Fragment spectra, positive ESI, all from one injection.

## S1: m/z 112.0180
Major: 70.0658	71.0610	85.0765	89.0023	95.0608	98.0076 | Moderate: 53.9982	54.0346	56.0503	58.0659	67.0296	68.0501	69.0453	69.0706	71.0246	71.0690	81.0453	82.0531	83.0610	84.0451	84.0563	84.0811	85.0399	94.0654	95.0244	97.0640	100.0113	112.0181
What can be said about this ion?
No confident match or formula. Retention 269 s.

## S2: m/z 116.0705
Major: 70.0658 [C4H8N+ pyrrolinium (proline/pyrrolidine immonium)] | Moderate: 72.0814 [C4H10N+ loss of CO2]	116.0709 [precursor] | Minor: 60.0451	98.0968
What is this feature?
Likely Proline, O=C(O)C1CCCN1 (C5H9NO2, [M+H]+). Class: Carboxylic acids and derivatives. (p = 0.80). Retention 273 s.
Possible structures for C5H9NO2 [M+H]+ (probability): 0.80 Proline, O=C(O)C1CCCN1; 0.20 other

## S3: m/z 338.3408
Major: 57.0706 [C4H9+]	69.0705 [C5H9+]	83.0859 [C6H11+]	338.3411 [precursor] | Moderate: 55.0550 [C4H7+]	58.0147	67.0548 [C5H7+]	70.9365	71.0861 [C5H11+]	79.0549 [C6H7+]	81.0705 [C6H9+]	93.0704 [C7H9+]	95.0861 [C7H11+]	97.0651 [C6H9O+]	97.1015 [C7H13+]	100.0760 [C5H10NO+]	109.1017 [C8H13+]	111.0809 [C7H11O+]	111.1173 [C8H15+]	121.1018 [C9H13+]	125.0964 [C8H13O+]	128.1069 [C7H14NO+]	135.1169 [C10H15+]	149.1329 [C11H17+ loss of C11H27NO]	163.1484 [C12H19+ loss of C10H25NO]	170.1543 [C10H20NO+ loss of C12H24]	303.3041 [C22H39+ loss of H2O + NH3]	321.3144
What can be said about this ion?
Ion C22H44NO+, likely [M+H]+ of C22H43NO; structure open. Class: Fatty Acyls. (p = 0.88). Retention 275 s.

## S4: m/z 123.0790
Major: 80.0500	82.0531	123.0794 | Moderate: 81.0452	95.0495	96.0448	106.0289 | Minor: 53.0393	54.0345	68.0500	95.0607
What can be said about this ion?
Small ions: 95.0495 C6H7O+, 81.0452 C4H5N2+, 80.0500 C5H6N+. Retention 276 s.

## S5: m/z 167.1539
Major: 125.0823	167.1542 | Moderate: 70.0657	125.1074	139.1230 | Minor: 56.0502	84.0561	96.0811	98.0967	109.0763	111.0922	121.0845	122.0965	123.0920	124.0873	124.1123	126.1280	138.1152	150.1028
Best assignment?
Ion formula probably C10H19N2+. Much of the strong signal is not assigned to this ion. Retention 276 s.

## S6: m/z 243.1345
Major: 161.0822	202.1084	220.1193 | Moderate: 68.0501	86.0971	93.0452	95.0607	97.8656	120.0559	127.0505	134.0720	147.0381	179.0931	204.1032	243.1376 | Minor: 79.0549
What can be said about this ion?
Small ions: 127.0505 C5H7N2O2+, 120.0559 C6H6N3+, 95.0607 C5H7N2+, 93.0452 C5H5N2+, 86.0971 C5H12N+, 68.0501 C4H6N+. Retention 277 s.

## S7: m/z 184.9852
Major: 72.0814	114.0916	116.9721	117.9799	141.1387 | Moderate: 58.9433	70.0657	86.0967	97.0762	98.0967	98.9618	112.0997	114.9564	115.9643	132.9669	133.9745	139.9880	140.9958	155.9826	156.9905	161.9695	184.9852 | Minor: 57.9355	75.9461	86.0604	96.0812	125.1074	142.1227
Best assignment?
Mass differences fit CO2 to 140.9958. Retention 278 s.

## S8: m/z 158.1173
Major: 86.0969 [C5H12N+ loss of C3H4O2]	87.0557	112.1123 [C7H14N+ loss of CH2O2]	114.0916 [C6H12NO+ loss of C2H4O] | Moderate: 56.0502 [C3H6N+ loss of C5H10O2]	57.0706 [C4H9+ loss of C4H7NO2]	59.0611	69.0705 [C5H9+ loss of C3H7NO2]	70.0657 [C4H8N+ loss of C4H8O2]	72.0814 [C4H10N+ loss of C4H6O2]	84.0811 [C5H10N+ loss of C3H6O2]	98.0604 [C5H8NO+ loss of C3H8O]	102.0553 [C4H8NO2+ loss of C4H8]	102.0917 [C5H12NO+ loss of C3H4O]	112.0758 [C6H10NO+ loss of C2H6O]	130.1228 [C7H16NO+ loss of CO]	158.1174 [precursor] | Minor: 58.0658	71.0613	84.0446 [C4H6NO+ loss of C4H10O]	86.0603	95.0496	95.0858	99.0556	100.0764 [C5H10NO+ loss of C3H6O]	114.1108	116.0820	140.0706
Which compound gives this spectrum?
Ion C8H16NO2+, likely [M+H]+ of C8H15NO2; structure open. (p = 0.85). Retention 279 s.
Possible structures for C8H15NO2 [M+H]+ (probability): 0.11 2-(ethenylamino)-4-methylpentanoic acid, C=CNC(CC(C)C)C(=O)O; 0.04 2-methyl-4-(2-methylpropyl)-1,3-oxazolidin-5-one, CC(C)CC1NC(C)OC1=O; 0.85 other

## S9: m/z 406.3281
Major: 360.3232 [C22H43NNaO+ loss of CH2O2]	406.3286 [precursor] | Moderate: 70.8857	96.5294	189.2662 | Minor: 86.8177
Annotation?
Composition C23H45NNaO3+; not identified further. This ion alone may not settle the call. (p = 0.95). Retention 280 s.

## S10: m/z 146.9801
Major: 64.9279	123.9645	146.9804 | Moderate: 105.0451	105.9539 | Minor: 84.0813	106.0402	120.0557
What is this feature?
Probably not a sample metabolite as such: magnesium adduct ion, MgC2H4N2O2Cl+. (p = 0.69). Retention 280 s.

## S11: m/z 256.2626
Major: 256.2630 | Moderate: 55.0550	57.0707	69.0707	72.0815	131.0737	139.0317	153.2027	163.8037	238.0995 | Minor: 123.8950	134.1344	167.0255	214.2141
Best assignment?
Ion formula probably C16H34NO+. Retention 282 s.

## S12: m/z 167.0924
Major: 125.0823 [C5H9N4+ loss of C2H2O] | Moderate: 125.1073	167.0921 [precursor] | Minor: 70.0657	84.0561	109.0762	122.0967	123.0916	124.0871	139.1230	150.1025
What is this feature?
Ion C7H11N4O+, likely [M+H]+ of C7H10N4O; structure open. (p = 0.70). Retention 284 s.
Possible structures for C7H10N4O [M+H]+ (probability): 0.07 CC(=O)Nc1nc(C)nc(C)n1 (in silico); 0.05 CC(=O)Nc1nnc(C)c(C)n1 (in silico); 0.88 other

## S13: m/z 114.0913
Major: 84.0641	114.0915 [precursor] | Moderate: 58.0658 [C3H8N+ loss of C3H4O]	68.0501 [C4H6N+ loss of C2H6O]	69.0705 [C5H9+ loss of CH3NO]	70.0657 [C4H8N+ loss of C2H4O]	72.0813 [C4H10N+ loss of C2H2O]	79.0547 [C6H7+ loss of H2O + NH3]	83.0609	84.0579	86.0605 [C4H8NO+ loss of C2H4]	86.0717	96.0811 [C6H10N+ loss of H2O]	97.0763	104.0821 | Minor: 54.0346 [C3H4N+ loss of C3H8O]	55.0380	55.0550 [C4H7+ loss of C2H5NO]	56.0502 [C3H6N+ loss of C3H6O]	71.0327	71.0608	72.0450 [C3H6NO+ loss of C3H6]	74.0480	86.0970 [C5H12N+ loss of CO]	96.0640	97.0116	97.0650 [C6H9O+ loss of NH3]	97.0833
Identity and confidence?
Composition C6H12NO+; not identified further. (p = 1.00). Retention 285 s.

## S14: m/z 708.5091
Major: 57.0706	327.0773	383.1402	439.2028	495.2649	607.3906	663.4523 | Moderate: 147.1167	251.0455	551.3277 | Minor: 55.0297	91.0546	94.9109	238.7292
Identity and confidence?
Small ions: 147.1167 C11H15+, 57.0706 C4H9+. Retention 286 s.

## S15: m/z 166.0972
Major: 120.0809	124.0870 [C6H10N3+ loss of C2H2O]	166.0974 [precursor] | Moderate: 83.0609 [C4H7N2+ loss of C4H5NO]	107.0606 [C6H7N2+ loss of C2H5NO] | Minor: 84.0448	103.0544	125.0711 [C6H9N2O+ loss of C2H3N]	125.0823	138.0663	148.0871
Annotation?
Ion C8H12N3O+, likely [M+H]+ of C8H11N3O; structure open. (p = 0.83). Retention 290 s.
Possible structures for C8H11N3O [M+H]+ (probability): 0.10 N-(4,6-dimethylpyrimidin-2-yl)acetamide, CC(=O)Nc1nc(C)cc(C)n1; 0.90 other

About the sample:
MS platform: Q Exactive Plus
Sample metadata: run type: pooled QC; method: positive mode, C8 column, Q Exactive Plus
Data set: Leishmania-8-13-2020-Hamster-liver-gut-spleen-negative
